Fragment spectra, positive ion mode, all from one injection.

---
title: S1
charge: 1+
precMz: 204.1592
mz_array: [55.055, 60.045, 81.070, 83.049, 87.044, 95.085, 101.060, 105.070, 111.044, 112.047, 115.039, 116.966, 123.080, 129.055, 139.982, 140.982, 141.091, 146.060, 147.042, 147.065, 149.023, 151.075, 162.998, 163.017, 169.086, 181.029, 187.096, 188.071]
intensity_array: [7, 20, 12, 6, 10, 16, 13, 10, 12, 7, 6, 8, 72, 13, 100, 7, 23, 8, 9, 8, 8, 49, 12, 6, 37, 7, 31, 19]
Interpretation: Best ion formula, uncertain: C10H22NO3+. A better scan would help confirm this. Some main peaks are unassigned, so the spectrum may be mixed. tR 62 s.

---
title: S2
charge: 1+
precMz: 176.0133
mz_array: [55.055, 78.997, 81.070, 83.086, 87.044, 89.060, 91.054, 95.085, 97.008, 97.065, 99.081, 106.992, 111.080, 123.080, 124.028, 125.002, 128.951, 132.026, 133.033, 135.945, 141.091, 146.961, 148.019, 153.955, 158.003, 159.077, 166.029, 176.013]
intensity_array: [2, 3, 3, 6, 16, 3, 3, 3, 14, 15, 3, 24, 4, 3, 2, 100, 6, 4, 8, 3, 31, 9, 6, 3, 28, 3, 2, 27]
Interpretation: Mass differences fit H2O to 158.003. tR 54 s.

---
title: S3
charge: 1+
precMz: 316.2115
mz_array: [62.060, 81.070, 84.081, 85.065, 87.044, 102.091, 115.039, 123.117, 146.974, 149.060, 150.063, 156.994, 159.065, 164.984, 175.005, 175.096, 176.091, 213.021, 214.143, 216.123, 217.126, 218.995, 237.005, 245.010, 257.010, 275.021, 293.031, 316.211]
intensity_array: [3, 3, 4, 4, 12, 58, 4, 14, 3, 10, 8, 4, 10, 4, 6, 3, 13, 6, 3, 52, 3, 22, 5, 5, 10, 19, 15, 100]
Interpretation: Assigned ions: 216.123 C10H18NO4+, 102.091 C5H12NO+. C16H30NO5+; most likely C16H29NO5 as [M+H]+. No structure assigned. tR 50 s.
Ranked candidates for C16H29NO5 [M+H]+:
- 20% COC(=O)CCC(=O)OCCN1C(C)(C)CC(O)CC1(C)C
- 15% C=C(CC(=O)OC)OOCCN1C(C)(C)CC(O)CC1(C)C
- 65% none of these

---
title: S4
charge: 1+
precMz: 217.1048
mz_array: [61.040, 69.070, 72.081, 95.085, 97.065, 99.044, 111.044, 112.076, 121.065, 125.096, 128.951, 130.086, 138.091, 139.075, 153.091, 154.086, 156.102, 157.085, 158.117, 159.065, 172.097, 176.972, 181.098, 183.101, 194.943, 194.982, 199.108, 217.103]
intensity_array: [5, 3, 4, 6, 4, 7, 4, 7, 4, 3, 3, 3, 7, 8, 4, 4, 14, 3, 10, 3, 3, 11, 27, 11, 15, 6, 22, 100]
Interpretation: Mass differences fit C2H4O2 to 157.085. Small ions: 172.097 C8H14NO3+, 154.086 C8H12NO2+, 138.091 C8H12NO+, 112.076 C6H10NO+, 72.081 C4H10N+. tR 53 s.

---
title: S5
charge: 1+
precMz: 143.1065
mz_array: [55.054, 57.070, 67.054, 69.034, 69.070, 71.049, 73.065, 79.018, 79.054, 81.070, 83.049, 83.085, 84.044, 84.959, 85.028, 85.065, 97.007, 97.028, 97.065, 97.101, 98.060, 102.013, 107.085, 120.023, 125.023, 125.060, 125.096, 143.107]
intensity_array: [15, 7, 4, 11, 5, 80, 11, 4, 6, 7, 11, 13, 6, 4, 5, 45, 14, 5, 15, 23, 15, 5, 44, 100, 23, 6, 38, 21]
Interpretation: Mass differences fit H2O to 125.096, 2 H2O to 107.085, CH2O2 to 97.101, C2H6O to 97.065. Composition C8H15O2+; not identified further. tR 58 s.

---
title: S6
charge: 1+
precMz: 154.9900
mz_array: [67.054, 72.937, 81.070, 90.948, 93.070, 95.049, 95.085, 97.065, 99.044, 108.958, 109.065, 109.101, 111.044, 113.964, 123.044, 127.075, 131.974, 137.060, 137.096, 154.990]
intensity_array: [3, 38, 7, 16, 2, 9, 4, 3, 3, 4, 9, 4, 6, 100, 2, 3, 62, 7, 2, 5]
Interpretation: Reads as inorganic or metal-containing ion. tR 61 s.

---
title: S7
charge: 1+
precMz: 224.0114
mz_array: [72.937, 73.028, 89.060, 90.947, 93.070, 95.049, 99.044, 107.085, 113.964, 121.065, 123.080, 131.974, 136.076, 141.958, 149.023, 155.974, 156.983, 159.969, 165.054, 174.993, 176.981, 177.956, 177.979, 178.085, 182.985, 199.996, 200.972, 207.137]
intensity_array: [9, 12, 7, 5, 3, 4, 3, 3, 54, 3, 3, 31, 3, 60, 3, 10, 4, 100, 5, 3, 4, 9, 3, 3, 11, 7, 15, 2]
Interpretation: Probably not a sample metabolite as such: iron adduct ion, FeC7H10N3O2+. tR 63 s.

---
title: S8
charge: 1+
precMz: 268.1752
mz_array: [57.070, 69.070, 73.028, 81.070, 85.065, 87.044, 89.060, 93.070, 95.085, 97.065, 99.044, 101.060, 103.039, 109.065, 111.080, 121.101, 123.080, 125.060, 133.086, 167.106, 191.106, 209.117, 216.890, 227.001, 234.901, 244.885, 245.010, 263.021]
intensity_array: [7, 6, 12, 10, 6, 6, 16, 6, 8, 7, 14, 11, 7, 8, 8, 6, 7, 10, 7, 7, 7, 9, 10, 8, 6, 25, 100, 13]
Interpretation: Best ion formula, uncertain: C11H26NO6+. A better scan would help confirm this. tR 60 s.

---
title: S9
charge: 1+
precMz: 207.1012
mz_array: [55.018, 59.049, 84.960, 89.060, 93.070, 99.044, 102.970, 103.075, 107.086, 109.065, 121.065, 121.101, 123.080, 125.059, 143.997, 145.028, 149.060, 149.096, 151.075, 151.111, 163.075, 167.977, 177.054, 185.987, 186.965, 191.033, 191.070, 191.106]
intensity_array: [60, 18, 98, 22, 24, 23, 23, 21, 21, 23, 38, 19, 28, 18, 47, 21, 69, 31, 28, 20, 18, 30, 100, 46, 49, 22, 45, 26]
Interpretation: Probably not a sample metabolite as such: calcium adduct ion, CaC6H19N2O3+. tR 64 s.

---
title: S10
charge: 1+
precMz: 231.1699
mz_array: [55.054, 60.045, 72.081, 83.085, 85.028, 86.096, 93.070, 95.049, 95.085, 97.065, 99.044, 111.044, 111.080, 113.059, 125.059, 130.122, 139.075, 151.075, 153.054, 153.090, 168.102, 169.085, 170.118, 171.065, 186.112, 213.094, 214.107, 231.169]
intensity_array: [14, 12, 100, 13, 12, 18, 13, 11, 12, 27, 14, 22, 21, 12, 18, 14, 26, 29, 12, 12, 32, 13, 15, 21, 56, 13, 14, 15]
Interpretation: Mass differences fit C2H7N to 186.112. Best ion formula, uncertain: C11H23N2O3+. tR 60 s.

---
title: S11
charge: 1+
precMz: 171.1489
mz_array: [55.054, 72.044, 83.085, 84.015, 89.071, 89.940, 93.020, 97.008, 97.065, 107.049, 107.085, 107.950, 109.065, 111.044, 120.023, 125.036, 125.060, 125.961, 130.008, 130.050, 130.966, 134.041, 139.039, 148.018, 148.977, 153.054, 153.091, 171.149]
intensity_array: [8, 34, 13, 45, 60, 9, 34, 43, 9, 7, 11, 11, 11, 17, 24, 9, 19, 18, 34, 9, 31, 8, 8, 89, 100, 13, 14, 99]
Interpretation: Best ion formula, uncertain: C9H19N2O+. A better scan would help confirm this. Some main peaks are unassigned, so the spectrum may be mixed. tR 54 s.

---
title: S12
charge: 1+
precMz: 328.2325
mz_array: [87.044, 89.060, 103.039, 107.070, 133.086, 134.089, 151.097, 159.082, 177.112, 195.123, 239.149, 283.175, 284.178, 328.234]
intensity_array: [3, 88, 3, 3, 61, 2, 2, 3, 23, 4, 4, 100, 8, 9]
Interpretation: Mass differences fit C2H7N to 283.175. Assigned ions: 283.175 C12H27O7+, 133.086 C6H13O3+, 89.060 C4H9O2+. Tentatively CCOCCOCCOCCOCCOCCOCCO (C14H30O7, [M+NH4]+). Likely class: Organooxygen compounds. tR 52 s.
Ranked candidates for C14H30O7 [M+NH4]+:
- 63% CCOCCOCCOCCOCCOCCOCCO
- 37% none of these

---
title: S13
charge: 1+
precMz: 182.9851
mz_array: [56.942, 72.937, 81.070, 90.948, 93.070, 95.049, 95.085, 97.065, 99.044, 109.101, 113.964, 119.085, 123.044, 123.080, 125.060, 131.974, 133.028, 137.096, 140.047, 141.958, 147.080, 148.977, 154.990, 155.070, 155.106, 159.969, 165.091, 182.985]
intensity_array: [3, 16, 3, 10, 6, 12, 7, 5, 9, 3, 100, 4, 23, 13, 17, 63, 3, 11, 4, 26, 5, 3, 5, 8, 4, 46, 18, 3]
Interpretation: Probably not a sample metabolite as such: iron adduct ion, FeC5H7N2O2+. A better scan would help confirm this. tR 59 s.

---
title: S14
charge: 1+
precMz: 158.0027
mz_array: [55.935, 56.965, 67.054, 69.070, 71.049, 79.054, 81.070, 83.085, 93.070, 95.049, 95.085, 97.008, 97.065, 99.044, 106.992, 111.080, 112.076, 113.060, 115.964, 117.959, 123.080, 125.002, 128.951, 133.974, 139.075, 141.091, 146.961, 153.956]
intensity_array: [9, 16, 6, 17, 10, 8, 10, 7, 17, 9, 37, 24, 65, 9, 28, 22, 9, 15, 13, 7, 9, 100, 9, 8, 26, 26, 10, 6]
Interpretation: No confident match or formula. tR 67 s.

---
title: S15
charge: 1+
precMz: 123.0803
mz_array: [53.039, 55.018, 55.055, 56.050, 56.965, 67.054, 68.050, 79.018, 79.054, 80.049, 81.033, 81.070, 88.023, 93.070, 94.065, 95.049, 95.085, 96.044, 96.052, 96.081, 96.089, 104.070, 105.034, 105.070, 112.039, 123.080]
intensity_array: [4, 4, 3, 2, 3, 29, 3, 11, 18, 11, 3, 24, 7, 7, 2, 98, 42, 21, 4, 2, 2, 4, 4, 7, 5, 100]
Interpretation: Mass differences fit CO to 95.085, C2H4 to 95.049, C2H2O to 81.070. C8H11O+; most likely C8H10O as [M+H]+. No structure assigned. tR 60 s.

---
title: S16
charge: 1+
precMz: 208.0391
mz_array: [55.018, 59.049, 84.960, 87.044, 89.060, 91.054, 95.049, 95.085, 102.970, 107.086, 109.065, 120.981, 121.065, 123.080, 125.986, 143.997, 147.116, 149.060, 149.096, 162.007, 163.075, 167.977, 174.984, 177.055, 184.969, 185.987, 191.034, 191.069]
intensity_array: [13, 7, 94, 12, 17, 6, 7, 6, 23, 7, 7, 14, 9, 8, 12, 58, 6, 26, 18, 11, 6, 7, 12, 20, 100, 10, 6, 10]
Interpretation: Small ions: 89.060 C4H9O2+, 87.044 C4H7O2+, 59.049 C3H7O+, 55.018 C3H3O+. Often a marker: 89.060 (polyethylene glycol unit); isomers are possible. tR 53 s.

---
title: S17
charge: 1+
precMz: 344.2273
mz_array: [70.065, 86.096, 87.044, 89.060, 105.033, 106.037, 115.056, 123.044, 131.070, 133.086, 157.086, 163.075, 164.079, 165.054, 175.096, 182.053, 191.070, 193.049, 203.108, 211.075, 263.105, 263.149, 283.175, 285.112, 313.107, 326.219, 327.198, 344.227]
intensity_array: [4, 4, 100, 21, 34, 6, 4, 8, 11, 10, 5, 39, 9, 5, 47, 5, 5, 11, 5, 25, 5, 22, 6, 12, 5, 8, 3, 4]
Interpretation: Fragments: 263.149 C12H23O6+, 175.096 C8H15O4+, 163.075 C10H11O2+, 105.033 C7H5O+, 89.060 C4H9O2+, 87.044 C4H7O2+. [M+NH4]+ of C14H30O8, probably heptaethylene glycol, OCCOCCOCCOCCOCCOCCOCCO. tR 68 s.
Ranked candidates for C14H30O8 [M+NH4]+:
- 77% heptaethylene glycol, OCCOCCOCCOCCOCCOCCOCCO
- 23% none of these

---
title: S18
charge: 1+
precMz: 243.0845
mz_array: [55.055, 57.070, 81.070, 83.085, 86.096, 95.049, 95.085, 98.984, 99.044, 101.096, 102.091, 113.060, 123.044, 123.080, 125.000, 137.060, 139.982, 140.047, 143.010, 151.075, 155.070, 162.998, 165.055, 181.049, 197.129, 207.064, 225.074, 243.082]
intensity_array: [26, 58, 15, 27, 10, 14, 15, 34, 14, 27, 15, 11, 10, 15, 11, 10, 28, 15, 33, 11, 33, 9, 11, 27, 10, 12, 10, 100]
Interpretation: Mass differences fit H2O to 225.074, 2 H2O to 207.064. Small ions: 155.070 C8H11O3+, 101.096 C6H13O+, 83.085 C6H11+, 57.070 C4H9+, 55.055 C4H7+. tR 62 s.

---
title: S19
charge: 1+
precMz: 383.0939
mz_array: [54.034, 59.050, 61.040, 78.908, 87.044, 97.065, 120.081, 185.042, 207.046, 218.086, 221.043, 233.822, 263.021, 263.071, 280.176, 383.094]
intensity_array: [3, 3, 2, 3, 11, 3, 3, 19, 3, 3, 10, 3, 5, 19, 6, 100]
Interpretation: Small ions: 120.081 C8H10N+, 97.065 C6H9O+, 87.044 C4H7O2+, 59.050 C3H7O+, 54.034 C3H4N+. Often a marker: 120.081 (phenylalanine immonium); isomers are possible. tR 50 s.

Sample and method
Source given for the study: built environment
Acquired on: Q Exactive
Material: metal surface swab
Surface location: stair_handrail
Setting: research building
Extract: 50% ethanol
Method: C18 positive ESI Q Exactive Plus
Study: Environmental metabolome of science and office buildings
Tags: built environment
MassIVE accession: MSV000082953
